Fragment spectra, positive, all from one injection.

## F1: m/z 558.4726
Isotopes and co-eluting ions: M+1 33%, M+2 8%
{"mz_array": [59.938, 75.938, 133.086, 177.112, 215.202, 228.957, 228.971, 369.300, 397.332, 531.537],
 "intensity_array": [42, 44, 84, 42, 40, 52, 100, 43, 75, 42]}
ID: Peaks explained: 397.332 C24H45O4+, 369.300 C22H41O4+. Best ion formula, uncertain: C32H64NO6+. RT = 827 s Collision energy 23.

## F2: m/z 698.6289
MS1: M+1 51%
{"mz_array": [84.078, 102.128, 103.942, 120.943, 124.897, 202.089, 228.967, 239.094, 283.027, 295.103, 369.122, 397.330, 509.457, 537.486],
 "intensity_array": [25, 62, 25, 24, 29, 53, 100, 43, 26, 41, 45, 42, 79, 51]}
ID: Main product ions: 537.486 C34H65O4+, 509.457 C32H61O4+, 397.330 C24H45O4+. Ion formula C42H84NO6+; adduct and structure open. RT = 827 s Collision energy 23.

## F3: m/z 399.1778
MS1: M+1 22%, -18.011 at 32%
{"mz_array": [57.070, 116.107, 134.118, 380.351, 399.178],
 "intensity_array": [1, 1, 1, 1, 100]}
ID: Best ion formula, uncertain: C21H28NaO6+. This ion alone may not settle the call. RT = 828 s Collision energy 23.

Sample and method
Organism or sample type: Homo sapiens
Mass spectrometer: Thermo Orbitrap Exploris 240
Preparation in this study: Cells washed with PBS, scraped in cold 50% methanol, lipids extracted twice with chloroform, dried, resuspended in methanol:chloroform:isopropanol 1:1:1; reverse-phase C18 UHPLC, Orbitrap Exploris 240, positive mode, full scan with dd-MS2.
Material: cultured fibroblast cells
Time: 72 hours post infection
Strain: HFF-hTERT fibroblasts
Treatment: mock infection
Run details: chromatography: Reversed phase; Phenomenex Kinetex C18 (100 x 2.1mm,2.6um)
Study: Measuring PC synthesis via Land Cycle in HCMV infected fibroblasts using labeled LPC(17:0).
